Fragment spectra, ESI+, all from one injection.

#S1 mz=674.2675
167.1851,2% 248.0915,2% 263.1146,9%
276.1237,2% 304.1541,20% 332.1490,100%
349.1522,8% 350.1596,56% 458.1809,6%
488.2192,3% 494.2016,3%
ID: Tentative composition C30H44NO16+. Observed at 5.5 min.
Peak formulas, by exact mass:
- 304.1541: C17H22NO4+
- 332.1490: C18H22NO5+
- 350.1596: C18H24NO6+

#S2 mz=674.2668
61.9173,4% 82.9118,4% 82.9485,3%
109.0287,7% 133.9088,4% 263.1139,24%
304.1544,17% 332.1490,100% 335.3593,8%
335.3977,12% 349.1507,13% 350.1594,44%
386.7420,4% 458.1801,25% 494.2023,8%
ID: Tentative composition C30H44NO16+. Observed at 5.5 min.
Peak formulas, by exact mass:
- 109.0287: C6H5O2+
- 263.1139: C11H19O7+
- 304.1544: C17H22NO4+
- 332.1490: C18H22NO5+
- 349.1507: C15H25O9+
- 350.1594: C18H24NO6+
- 458.1801: C21H30O11+•
- 494.2023: C24H32NO10+

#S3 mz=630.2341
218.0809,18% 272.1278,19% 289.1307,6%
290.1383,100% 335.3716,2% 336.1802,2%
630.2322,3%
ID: Candidate ion formulas, none certain: C35H36NO10+ (score 0.42, explains 94%). Observed at 5.5 min.

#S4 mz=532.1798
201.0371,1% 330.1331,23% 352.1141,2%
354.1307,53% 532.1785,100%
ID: Tentative composition C24H31NNaO11+. This ion alone may not settle the call. Observed at 5.5 min.
Peak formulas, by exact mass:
- 352.1141: C18H19NNaO5+
- 354.1307: C18H21NNaO5+
- 532.1785: C24H31NNaO11+ precursor

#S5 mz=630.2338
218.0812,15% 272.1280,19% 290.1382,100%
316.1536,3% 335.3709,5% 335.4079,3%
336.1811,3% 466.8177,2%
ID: Candidate ion formulas, none certain: C35H36NO10+ (score 0.60, explains 69%). If C35H36NO10+: peaks explained: 290.1382 C16H20NO4+, 272.1280 C16H18NO3+, 218.0812 C12H12NO3+. Observed at 5.5 min.

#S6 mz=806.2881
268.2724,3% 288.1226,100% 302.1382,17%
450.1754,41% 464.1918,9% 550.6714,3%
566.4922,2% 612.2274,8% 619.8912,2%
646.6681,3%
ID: Tentative composition C38H48NO18+. This ion alone may not settle the call. Observed at 5.5 min.
Peak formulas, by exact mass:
- 288.1226: C16H18NO4+
- 302.1382: C17H20NO4+
- 450.1754: C22H28NO9+
- 464.1918: C23H30NO9+
- 612.2274: C28H38NO14+

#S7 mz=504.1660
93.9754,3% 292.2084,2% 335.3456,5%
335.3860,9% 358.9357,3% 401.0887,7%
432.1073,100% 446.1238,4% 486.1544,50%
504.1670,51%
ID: Mass differences fit H2O to 486.1544. Candidate ion formulas, none certain: C28H26NO8+ (score 0.89, explains 68%). Top candidate: [M+H]+ of C28H25NO8. If C28H26NO8+: fragments: 486.1544 C28H24NO7+, 432.1073 C24H18NO7+. Observed at 5.5 min.

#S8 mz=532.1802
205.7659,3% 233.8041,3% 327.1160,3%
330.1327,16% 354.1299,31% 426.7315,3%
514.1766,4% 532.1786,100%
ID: Tentative composition C24H31NNaO11+. This ion alone may not settle the call. Observed at 5.6 min.
Peak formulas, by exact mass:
- 354.1299: C18H21NNaO5+
- 532.1786: C24H31NNaO11+ precursor

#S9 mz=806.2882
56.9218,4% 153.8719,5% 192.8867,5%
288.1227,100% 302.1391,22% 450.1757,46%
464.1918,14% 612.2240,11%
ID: Tentative composition C38H48NO18+. This ion alone may not settle the call. Observed at 5.6 min.
Peak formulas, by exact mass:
- 288.1227: C16H18NO4+
- 302.1391: C17H20NO4+
- 450.1757: C22H28NO9+
- 464.1918: C23H30NO9+
- 612.2240: C35H34NO9+

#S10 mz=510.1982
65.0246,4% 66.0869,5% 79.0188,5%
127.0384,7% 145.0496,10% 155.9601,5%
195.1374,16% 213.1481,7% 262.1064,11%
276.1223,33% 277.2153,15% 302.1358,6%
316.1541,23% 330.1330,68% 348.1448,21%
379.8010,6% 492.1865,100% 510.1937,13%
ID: Tentative composition C24H32NO11+. Observed at 5.6 min.
Peak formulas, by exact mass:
- 79.0188: C5H3O+
- 127.0384: C6H7O3+
- 145.0496: C6H9O4+
- 195.1374: C12H19O2+
- 213.1481: C12H21O3+
- 262.1064: C14H16NO4+
- 276.1223: C15H18NO4+
- 277.2153: C18H29O2+
- 316.1541: C18H22NO4+
- 330.1330: C18H20NO5+
- 348.1448: C18H22NO6+
- 492.1865: C24H30NO10+ (H2O lost)
- 510.1937: C24H32NO11+ precursor

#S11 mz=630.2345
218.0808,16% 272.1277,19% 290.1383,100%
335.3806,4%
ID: Candidate ion formulas, none certain: C35H36NO10+ (score 0.40, explains 78%). Observed at 5.6 min.

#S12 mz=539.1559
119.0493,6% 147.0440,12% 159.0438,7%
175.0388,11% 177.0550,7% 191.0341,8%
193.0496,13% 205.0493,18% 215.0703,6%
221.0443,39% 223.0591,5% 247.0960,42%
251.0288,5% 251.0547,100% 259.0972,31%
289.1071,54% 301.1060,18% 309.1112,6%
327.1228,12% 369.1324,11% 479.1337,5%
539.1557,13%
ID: Candidate ion formulas, none certain: C28H27O11+ (score 0.40, explains 95%). Observed at 5.6 min.

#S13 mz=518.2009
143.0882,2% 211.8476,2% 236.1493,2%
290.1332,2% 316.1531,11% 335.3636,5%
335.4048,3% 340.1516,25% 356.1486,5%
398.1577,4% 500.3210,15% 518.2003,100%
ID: Ion C24H33NNaO10+, likely [M+Na]+ of C24H33NO10; structure open. A better scan would help confirm this. Observed at 5.6 min.
Peak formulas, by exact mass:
- 236.1493: C10H22NO5+
- 340.1516: C18H23NNaO4+
- 398.1577: C20H25NNaO6+
- 518.2003: C24H33NNaO10+ precursor

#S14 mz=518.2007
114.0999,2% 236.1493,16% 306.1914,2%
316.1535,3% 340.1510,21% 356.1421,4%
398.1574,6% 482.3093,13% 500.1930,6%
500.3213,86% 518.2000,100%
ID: Ion formula C24H33NNaO10+; adduct and structure open. A better scan would help confirm this. Observed at 5.6 min.

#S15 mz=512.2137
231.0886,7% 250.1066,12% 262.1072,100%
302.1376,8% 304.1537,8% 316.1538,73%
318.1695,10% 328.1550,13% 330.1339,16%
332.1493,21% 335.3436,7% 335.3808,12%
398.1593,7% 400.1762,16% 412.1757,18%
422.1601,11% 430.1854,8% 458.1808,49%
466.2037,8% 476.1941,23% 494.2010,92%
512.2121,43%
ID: Ion C24H34NO11+, likely [M+H]+ of C24H33NO11; structure open. Observed at 5.6 min.
Peak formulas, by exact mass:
- 250.1066: C13H16NO4+
- 262.1072: C14H16NO4+
- 302.1376: C17H20NO4+
- 304.1537: C17H22NO4+
- 316.1538: C18H22NO4+
- 318.1695: C18H24NO4+
- 328.1550: C19H22NO4+
- 330.1339: C18H20NO5+
- 332.1493: C18H22NO5+
- 398.1593: C22H24NO6+
- 400.1762: C22H26NO6+
- 412.1757: C23H26NO6+
- 422.1601: C24H24NO6+ (H10O5 lost)
- 430.1854: C23H28NO7+ (CH6O4 lost)
- 458.1808: C24H28NO8+ (3 H2O lost)
- 476.1941: C24H30NO9+ (2 H2O lost)
- 494.2010: C24H32NO10+ (H2O lost)
- 512.2121: C24H34NO11+ precursor

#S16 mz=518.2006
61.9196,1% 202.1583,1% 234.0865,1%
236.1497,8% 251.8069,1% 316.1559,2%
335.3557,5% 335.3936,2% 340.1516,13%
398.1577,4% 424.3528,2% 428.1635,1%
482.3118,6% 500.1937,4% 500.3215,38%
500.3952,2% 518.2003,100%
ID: Ion formula C24H33NNaO10+; adduct and structure open. A better scan would help confirm this. Observed at 5.6 min.

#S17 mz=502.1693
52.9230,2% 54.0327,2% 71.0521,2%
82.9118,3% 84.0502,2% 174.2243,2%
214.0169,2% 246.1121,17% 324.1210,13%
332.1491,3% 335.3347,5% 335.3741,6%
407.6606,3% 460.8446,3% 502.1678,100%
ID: Ion C23H29NNaO10+, likely [M+Na]+ of C23H29NO10; structure open. A better scan would help confirm this. Observed at 5.6 min.
Peak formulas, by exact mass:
- 246.1121: C14H16NO3+
- 324.1210: C17H19NNaO4+
- 332.1491: C18H22NO5+
- 502.1678: C23H29NNaO10+ precursor

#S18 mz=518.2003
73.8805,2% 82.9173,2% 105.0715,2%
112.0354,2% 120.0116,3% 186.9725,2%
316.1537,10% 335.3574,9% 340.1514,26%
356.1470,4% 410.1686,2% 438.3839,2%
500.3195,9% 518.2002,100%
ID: Ion C24H33NNaO10+, likely [M+Na]+ of C24H33NO10; structure open. A better scan would help confirm this. Observed at 5.6 min.
Peak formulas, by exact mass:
- 186.9725: C2H3O10+
- 340.1514: C18H23NNaO4+
- 356.1470: C18H23NNaO5+
- 518.2002: C24H33NNaO10+ precursor

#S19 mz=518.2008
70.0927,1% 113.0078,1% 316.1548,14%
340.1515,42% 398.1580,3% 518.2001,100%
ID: Ion C24H33NNaO10+, likely [M+Na]+ of C24H33NO10; structure open. A better scan would help confirm this. Observed at 5.6 min.
Peak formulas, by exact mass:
- 316.1548: C18H22NO4+
- 340.1515: C18H23NNaO4+
- 398.1580: C20H25NNaO6+
- 518.2001: C24H33NNaO10+ precursor

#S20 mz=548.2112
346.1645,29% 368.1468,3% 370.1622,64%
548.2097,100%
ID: Tentative composition C25H35NNaO11+. This ion alone may not settle the call. Observed at 5.6 min.
Peak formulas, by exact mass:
- 368.1468: C19H23NNaO5+
- 370.1622: C19H25NNaO5+
- 548.2097: C25H35NNaO11+ precursor

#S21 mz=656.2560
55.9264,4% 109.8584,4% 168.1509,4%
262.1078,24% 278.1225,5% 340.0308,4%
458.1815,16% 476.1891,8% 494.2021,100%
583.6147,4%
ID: Ion C30H42NO15+, likely [M+H]+ of C30H41NO15; structure open. Observed at 5.6 min.
Peak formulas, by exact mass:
- 262.1078: C14H16NO4+
- 278.1225: C11H20NO7+
- 340.0308: C13H10NO10+
- 458.1815: C24H28NO8+
- 494.2021: C24H32NO10+

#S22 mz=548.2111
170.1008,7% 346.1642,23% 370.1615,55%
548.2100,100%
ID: Tentative composition C25H35NNaO11+. This ion alone may not settle the call. Observed at 5.6 min.
Peak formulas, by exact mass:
- 370.1615: C19H25NNaO5+
- 548.2100: C25H35NNaO11+ precursor

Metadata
Species: Ptelea trifoliata
Acquired on: Orbitrap Fusion
Study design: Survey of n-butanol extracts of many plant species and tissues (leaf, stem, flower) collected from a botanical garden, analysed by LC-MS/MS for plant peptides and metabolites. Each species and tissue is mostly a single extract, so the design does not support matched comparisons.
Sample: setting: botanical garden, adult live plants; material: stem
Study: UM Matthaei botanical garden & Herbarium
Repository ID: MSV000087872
